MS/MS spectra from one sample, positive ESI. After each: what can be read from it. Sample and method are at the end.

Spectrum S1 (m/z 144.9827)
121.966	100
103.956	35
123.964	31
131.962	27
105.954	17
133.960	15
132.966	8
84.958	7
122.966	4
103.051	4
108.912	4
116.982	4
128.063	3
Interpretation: Reads as inorganic or metal-containing ion. Elutes at 8.1 min.

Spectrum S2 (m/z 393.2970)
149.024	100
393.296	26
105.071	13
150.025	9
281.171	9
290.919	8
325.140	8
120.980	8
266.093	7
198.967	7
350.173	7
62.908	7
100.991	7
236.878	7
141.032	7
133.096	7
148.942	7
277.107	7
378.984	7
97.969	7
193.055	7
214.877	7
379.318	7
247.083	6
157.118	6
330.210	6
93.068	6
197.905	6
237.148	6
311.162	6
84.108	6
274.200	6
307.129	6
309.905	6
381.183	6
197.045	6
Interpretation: Ion formula probably C22H42NaO4+. Elutes at 5.9 min.

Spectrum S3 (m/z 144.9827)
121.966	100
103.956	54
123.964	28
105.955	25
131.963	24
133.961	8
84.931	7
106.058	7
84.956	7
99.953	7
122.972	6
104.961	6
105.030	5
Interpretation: Reads as inorganic or metal-containing ion. Elutes at 7.5 min.

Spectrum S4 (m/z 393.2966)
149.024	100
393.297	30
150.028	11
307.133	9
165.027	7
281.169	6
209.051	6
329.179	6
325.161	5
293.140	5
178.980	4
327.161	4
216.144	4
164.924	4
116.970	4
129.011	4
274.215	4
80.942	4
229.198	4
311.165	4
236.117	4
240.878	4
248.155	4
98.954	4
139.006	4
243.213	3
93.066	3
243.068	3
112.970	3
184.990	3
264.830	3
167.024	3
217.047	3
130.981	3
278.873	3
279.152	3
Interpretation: Ion formula probably C22H42NaO4+. This spectrum alone may not be enough to confirm it. Elutes at 3.2 min.

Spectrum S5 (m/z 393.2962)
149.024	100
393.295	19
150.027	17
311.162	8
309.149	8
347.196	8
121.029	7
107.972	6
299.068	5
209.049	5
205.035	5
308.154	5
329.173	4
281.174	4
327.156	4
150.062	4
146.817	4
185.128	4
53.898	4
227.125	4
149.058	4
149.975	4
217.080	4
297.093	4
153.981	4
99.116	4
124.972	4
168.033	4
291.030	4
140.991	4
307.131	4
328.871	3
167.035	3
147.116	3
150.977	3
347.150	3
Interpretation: Ion formula probably C22H42NaO4+. This spectrum alone may not be enough to confirm it. Elutes at 3.8 min.

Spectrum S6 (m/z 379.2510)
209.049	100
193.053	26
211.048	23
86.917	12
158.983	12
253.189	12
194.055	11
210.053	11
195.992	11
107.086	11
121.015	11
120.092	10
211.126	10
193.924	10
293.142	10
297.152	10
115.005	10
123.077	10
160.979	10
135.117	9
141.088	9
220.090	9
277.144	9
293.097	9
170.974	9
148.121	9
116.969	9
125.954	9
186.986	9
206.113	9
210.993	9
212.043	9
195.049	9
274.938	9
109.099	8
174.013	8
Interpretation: Fragments with one fitting formula: 135.117 C10H15+, 107.086 C8H11+. Elutes at 0.9 min.

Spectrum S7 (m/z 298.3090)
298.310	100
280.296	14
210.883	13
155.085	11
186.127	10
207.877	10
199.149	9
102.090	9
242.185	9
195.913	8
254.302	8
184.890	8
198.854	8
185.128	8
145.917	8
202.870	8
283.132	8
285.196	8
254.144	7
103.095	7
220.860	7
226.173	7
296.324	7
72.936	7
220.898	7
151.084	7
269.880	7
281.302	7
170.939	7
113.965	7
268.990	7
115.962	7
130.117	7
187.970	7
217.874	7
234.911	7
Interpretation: Ion formula probably C19H40NO+. This scan alone may not settle the call. Elutes at 9.0 min.

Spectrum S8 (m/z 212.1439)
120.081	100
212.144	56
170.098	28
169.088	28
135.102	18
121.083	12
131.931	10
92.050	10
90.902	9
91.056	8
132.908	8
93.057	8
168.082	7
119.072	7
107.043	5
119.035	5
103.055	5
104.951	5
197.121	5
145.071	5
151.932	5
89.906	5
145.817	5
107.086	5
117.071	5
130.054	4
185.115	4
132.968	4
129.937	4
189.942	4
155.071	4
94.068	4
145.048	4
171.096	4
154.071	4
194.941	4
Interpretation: Ion C15H18N+, likely [M+H]+ of C15H17N; structure open. This scan alone may not settle the call. Elutes at 7.1 min.
Fragment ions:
- 92.050 C6H6N+ loss of C9H12
- 107.086 C8H11+ loss of C7H7N
- 120.081 C8H10N+ loss of C7H8
- 168.082 C12H10N+ loss of C3H8
- 169.088 C12H11N+•
- 212.144 C15H18N+ precursor

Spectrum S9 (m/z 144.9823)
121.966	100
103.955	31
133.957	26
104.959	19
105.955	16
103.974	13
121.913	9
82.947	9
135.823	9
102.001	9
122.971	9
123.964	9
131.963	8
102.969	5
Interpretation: Reads as inorganic or metal-containing ion. Elutes at 6.5 min.

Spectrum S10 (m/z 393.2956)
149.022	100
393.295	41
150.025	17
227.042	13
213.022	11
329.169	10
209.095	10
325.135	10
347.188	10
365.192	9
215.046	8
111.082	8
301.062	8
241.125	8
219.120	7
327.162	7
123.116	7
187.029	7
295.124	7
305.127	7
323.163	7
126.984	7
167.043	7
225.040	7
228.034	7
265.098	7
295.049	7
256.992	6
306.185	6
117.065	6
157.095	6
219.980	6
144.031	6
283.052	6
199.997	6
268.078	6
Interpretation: Fragments with one fitting formula: 123.116 C9H15+, 117.065 C4H9N2O2+. Elutes at 7.0 min.

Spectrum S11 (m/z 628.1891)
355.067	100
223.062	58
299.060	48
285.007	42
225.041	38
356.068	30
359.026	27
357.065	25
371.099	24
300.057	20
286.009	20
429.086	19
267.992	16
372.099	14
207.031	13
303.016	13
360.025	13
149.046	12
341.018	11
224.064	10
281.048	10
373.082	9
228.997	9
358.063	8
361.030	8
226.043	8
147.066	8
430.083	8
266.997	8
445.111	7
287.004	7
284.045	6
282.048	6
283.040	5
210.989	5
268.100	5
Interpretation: Reads as siloxane background ion. Elutes at 9.0 min.

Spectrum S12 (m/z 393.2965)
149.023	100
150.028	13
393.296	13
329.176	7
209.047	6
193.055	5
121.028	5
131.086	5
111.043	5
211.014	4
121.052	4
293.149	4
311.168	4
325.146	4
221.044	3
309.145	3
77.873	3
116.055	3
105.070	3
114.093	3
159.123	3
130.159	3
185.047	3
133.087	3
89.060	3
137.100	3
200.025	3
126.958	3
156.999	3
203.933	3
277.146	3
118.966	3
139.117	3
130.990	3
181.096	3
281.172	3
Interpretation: Ion formula probably C22H42NaO4+. This spectrum alone may not be enough to confirm it. Elutes at 1.1 min.

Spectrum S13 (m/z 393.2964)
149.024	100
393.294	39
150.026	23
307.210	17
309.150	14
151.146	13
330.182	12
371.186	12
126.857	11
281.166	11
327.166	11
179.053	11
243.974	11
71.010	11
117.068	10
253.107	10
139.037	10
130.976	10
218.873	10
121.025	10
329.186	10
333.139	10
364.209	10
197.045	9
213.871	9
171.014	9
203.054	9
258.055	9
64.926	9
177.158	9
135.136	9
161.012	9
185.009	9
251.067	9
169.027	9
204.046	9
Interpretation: Ion formula probably C22H42NaO4+. This spectrum alone may not be enough to confirm it. Elutes at 7.5 min.

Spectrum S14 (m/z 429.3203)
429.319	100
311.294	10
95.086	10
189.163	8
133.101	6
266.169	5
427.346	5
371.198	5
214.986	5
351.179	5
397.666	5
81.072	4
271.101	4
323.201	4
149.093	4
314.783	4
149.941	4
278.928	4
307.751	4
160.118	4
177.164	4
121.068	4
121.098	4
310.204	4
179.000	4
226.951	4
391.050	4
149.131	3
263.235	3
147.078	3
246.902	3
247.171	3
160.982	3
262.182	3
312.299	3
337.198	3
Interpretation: Ion formula probably C24H45O6+. Elutes at 7.4 min.

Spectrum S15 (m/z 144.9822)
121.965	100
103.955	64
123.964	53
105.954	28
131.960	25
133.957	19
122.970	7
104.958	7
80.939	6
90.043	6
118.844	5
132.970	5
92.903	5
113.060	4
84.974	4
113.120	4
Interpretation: Reads as inorganic or metal-containing ion. Elutes at 8.6 min.

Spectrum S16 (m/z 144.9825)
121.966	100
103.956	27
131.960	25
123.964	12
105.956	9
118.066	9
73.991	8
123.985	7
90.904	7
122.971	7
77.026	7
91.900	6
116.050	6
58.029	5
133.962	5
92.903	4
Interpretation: Reads as inorganic or metal-containing ion. Elutes at 7.0 min.

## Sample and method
Instrument: maXis
Run details: method: maXis, positive mode; run type: blank
Project: 137 Standards maXis No Background Positive
